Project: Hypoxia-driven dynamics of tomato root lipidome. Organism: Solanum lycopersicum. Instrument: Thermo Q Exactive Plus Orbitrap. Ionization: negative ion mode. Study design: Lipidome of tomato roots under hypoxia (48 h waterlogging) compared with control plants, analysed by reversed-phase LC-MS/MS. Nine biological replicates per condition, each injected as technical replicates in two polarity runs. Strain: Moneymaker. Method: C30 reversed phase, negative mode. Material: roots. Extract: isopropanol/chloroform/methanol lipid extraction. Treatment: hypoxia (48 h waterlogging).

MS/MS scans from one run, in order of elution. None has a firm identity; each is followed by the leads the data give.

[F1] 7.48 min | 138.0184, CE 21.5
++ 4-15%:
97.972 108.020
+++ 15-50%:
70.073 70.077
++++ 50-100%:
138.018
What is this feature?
Likely inorganic or metal-containing ion. A better scan would help confirm this. (p = 0.78)

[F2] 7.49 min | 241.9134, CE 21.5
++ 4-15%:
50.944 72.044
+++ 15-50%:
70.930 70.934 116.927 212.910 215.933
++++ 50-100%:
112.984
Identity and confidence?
Likely inorganic or metal-containing ion. (p = 0.80)

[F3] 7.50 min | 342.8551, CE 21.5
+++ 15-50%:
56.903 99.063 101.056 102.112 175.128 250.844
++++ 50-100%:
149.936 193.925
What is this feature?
Likely inorganic or metal-containing ion. (p = 0.65)

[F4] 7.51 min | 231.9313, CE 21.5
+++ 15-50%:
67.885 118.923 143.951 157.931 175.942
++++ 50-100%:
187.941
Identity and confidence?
Likely inorganic or metal-containing ion. (p = 0.80)

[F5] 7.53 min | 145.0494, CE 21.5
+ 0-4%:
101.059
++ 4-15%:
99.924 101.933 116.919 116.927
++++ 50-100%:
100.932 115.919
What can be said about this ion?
Likely inorganic or metal-containing ion. (p = 0.80) The spectrum may be mixed.

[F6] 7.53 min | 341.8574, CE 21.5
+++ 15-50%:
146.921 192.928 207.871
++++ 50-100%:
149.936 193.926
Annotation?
Likely inorganic or metal-containing ion. (p = 0.80)

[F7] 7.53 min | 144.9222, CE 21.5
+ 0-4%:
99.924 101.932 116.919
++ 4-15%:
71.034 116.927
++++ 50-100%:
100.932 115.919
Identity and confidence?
Likely inorganic or metal-containing ion. (p = 0.80)

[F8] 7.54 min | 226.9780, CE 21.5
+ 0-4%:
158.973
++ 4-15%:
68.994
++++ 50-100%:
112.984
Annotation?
Likely inorganic or metal-containing ion. A better scan would help confirm this. (p = 0.78)
